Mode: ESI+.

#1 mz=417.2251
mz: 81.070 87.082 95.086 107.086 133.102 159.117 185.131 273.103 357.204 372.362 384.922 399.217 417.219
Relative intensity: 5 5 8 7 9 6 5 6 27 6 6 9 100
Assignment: Fragments with one fitting formula: 159.117 C12H15+, 133.102 C10H13+, 107.086 C8H11+, 95.086 C7H11+, 81.070 C6H9+. Retention 559 s.

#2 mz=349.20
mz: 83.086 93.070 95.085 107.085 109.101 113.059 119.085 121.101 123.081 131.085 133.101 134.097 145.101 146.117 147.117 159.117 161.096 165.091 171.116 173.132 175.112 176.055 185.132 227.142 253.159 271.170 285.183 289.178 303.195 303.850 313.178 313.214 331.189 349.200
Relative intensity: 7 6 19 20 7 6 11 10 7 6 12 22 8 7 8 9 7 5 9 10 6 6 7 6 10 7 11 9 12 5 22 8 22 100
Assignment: Fragments with one fitting formula: 134.097 C9H12N+, 133.101 C10H13+, 119.085 C9H11+, 107.085 C8H11+, 95.085 C7H11+. Retention 561 s.

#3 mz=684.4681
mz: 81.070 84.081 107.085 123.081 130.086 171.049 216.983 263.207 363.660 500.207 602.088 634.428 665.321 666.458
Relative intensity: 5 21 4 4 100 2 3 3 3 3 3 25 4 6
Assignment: Fragments with one fitting formula: 130.086 C6H12NO2+, 84.081 C5H10N+, 81.070 C6H9+. Possible markers: 84.081 (lysine or pipecolate immonium). Retention 575 s.

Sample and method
Source given for the study: environmental samples
Mass spectrometer: Q Exactive
Study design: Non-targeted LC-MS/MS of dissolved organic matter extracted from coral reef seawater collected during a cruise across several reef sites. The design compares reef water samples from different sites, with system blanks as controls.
Extract: PPL solid phase extraction
Material: coral reef seawater dissolved organic matter
Setting: coral reef
Study: Coral Reef DOM - HRAMP
Tags: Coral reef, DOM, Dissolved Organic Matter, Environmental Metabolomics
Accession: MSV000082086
